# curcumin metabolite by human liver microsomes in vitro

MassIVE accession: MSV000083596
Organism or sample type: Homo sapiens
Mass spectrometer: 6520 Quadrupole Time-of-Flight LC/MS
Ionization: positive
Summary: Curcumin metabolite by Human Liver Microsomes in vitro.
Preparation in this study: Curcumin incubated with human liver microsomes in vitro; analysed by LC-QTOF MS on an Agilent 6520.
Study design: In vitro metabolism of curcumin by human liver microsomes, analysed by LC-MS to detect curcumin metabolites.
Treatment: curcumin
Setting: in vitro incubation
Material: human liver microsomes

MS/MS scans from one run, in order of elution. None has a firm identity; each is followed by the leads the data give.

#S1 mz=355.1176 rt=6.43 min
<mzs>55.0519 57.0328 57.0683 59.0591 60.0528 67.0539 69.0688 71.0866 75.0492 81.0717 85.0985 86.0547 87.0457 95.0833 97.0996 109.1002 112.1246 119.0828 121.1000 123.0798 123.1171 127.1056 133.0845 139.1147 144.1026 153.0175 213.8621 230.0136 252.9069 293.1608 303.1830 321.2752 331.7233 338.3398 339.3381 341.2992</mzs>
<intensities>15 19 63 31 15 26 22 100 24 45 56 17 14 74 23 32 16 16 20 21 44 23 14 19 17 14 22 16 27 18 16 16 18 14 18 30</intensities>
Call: By mass alone: 123.1171 C9H15+, 121.1000 C9H13+, 109.1002 C8H13+, 69.0688 C5H9+, 67.0539 C5H7+, 57.0328 C3H5O+. No confident formula. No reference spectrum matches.

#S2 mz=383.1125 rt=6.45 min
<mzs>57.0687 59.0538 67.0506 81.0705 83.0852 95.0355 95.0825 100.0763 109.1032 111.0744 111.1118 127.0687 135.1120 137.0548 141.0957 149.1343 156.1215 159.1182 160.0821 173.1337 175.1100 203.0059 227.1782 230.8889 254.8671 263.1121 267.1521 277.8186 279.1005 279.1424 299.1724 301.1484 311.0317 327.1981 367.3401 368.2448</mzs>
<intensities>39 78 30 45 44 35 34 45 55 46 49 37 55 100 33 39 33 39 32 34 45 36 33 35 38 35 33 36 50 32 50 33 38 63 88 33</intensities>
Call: Tentative composition C21H19O7+. Some main peaks are unassigned, so the spectrum may be mixed.

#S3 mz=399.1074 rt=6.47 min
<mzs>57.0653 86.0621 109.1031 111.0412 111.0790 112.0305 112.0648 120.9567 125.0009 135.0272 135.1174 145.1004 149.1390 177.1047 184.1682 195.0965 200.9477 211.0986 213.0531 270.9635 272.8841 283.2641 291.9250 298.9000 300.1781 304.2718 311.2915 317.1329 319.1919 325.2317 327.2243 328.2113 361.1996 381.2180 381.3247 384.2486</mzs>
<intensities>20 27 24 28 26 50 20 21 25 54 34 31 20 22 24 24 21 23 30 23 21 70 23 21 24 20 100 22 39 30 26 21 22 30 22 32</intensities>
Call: By mass alone: 149.1390 C5H17N4O+, 145.1004 C11H13+, 135.1174 C10H15+. No confident formula. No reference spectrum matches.

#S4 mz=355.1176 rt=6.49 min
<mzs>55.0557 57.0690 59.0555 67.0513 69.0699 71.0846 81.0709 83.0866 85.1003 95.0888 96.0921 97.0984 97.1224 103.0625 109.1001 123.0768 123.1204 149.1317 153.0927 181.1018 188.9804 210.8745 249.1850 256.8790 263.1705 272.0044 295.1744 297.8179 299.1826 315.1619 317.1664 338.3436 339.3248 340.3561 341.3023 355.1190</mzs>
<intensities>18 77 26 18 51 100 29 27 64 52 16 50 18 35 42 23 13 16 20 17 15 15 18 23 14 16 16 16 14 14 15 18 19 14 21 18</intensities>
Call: By mass alone: 149.1317 C11H17+, 109.1001 C8H13+, 85.1003 C6H13+, 71.0846 C5H11+, 69.0699 C5H9+, 57.0690 C4H9+. No confident formula. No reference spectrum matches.

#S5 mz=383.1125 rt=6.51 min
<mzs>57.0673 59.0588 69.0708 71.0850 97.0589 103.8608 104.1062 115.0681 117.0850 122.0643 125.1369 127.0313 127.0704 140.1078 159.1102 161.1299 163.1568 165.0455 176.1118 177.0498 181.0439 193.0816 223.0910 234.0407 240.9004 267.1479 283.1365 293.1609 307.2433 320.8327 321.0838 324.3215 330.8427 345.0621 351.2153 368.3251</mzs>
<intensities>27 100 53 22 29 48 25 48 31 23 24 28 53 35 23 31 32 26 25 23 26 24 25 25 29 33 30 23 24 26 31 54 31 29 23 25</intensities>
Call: By mass alone: 104.1062 C5H14NO+, 71.0850 C5H11+. Possible markers: 104.1062 (choline). No confident formula. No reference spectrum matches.

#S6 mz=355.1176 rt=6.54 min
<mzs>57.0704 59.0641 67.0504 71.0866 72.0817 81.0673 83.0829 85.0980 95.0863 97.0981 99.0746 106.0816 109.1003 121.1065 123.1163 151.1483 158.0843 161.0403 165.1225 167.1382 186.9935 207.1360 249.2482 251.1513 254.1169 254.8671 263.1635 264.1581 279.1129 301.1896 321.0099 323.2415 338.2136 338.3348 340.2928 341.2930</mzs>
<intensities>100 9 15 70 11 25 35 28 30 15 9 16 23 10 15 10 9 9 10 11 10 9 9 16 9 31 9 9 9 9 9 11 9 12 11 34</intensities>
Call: Tentative composition C20H19O6+.

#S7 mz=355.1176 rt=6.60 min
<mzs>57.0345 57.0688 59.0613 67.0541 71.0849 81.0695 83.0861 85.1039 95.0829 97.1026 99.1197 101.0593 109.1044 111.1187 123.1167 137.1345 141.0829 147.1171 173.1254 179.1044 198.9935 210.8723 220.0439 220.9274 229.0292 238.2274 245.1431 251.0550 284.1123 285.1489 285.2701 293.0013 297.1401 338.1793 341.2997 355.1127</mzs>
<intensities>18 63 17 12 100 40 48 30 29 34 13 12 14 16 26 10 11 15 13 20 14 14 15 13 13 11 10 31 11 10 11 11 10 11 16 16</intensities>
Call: Tentative composition C20H19O6+.

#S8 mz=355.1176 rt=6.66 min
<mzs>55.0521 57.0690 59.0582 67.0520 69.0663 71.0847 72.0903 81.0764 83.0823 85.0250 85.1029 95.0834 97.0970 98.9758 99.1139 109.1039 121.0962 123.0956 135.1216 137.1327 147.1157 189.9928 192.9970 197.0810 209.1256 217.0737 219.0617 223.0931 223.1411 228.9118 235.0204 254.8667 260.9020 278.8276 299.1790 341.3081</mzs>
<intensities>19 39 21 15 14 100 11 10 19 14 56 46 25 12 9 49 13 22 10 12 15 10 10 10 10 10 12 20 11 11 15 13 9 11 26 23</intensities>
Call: By mass alone: 147.1157 C11H15+, 137.1327 C10H17+, 121.0962 C4H13N2O2+, 71.0847 C5H11+, 57.0690 C4H9+. No confident formula. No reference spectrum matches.

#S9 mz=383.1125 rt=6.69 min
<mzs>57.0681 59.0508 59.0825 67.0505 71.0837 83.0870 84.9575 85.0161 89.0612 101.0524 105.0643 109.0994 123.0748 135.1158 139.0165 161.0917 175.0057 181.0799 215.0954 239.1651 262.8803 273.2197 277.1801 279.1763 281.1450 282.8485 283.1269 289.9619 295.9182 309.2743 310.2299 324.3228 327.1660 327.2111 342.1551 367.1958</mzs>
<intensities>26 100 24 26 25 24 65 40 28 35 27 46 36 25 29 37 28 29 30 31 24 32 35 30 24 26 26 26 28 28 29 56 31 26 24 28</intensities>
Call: By mass alone: 161.0917 C6H13N2O3+, 135.1158 C10H15+. No confident formula. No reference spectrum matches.

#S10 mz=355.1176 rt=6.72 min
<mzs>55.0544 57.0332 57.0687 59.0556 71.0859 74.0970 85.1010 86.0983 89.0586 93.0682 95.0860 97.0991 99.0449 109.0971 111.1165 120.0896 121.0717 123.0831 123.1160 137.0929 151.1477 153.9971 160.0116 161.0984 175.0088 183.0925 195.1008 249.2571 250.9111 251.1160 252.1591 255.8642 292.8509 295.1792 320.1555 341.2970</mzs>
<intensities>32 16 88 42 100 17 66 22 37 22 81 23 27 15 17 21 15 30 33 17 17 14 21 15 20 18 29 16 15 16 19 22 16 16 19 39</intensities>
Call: By mass alone: 151.1477 C11H19+, 123.1160 C9H15+, 111.1165 C8H15+, 95.0860 C7H11+, 89.0586 C4H9O2+, 85.1010 C6H13+, 74.0970 C4H12N+, 71.0859 C5H11+, 57.0687 C4H9+, 57.0332 C3H5O+, 55.0544 C4H7+. Possible markers: 89.0586 (polyethylene glycol unit). No confident formula. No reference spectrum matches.

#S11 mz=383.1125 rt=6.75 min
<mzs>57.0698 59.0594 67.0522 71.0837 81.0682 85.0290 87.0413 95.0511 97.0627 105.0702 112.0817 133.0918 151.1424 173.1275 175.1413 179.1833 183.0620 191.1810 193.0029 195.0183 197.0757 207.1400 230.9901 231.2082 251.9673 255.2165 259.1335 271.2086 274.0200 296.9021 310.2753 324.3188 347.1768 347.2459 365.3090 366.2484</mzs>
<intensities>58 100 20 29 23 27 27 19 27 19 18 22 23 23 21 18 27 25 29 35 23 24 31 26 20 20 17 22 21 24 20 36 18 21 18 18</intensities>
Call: By mass alone: 105.0702 C8H9+, 85.0290 C4H5O2+, 59.0594 C2H7N2+, 57.0698 C4H9+. No confident formula. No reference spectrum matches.

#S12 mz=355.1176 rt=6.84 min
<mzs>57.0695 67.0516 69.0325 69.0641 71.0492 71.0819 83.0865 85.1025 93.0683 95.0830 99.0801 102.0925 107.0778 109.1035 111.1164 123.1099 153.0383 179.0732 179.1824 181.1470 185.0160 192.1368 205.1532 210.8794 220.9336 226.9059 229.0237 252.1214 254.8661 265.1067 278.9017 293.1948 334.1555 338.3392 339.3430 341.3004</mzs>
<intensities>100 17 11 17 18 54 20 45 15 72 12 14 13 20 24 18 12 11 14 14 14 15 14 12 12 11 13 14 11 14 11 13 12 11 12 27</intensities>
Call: By mass alone: 111.1164 C8H15+, 71.0492 C4H7O+, 57.0695 C4H9+. No confident formula. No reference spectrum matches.

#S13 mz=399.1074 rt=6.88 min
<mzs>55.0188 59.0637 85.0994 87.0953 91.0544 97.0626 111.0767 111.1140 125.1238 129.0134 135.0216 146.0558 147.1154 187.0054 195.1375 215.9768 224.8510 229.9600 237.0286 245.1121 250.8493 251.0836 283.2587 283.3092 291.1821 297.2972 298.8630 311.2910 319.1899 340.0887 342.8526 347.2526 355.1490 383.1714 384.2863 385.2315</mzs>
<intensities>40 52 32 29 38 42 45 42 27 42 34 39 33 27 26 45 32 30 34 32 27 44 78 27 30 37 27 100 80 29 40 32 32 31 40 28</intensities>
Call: By mass alone: 91.0544 C7H7+. Possible markers: 91.0544 (benzyl or tropylium). No confident formula. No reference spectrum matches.

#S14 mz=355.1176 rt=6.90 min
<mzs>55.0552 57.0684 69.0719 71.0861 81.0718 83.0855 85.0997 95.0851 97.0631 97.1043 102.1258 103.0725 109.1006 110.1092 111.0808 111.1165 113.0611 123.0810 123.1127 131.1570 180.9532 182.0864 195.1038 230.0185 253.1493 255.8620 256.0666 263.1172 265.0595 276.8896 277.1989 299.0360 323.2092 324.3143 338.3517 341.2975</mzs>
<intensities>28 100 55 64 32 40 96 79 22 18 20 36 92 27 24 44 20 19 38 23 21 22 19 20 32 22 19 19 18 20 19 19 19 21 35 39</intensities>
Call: By mass alone: 123.0810 C8H11O+, 111.1165 C8H15+, 111.0808 C7H11O+, 109.1006 C8H13+, 95.0851 C7H11+, 83.0855 C6H11+, 71.0861 C5H11+. No confident formula. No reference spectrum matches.

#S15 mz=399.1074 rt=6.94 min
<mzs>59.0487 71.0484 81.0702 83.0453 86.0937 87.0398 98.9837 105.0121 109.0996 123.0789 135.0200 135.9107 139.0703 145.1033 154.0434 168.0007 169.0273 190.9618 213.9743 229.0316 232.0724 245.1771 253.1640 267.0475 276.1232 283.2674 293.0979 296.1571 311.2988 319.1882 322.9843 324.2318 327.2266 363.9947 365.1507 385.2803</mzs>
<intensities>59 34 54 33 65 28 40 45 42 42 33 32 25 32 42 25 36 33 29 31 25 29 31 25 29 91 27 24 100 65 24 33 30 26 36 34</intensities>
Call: By mass alone: 81.0702 C6H9+, 59.0487 C3H7O+. No confident formula. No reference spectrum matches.
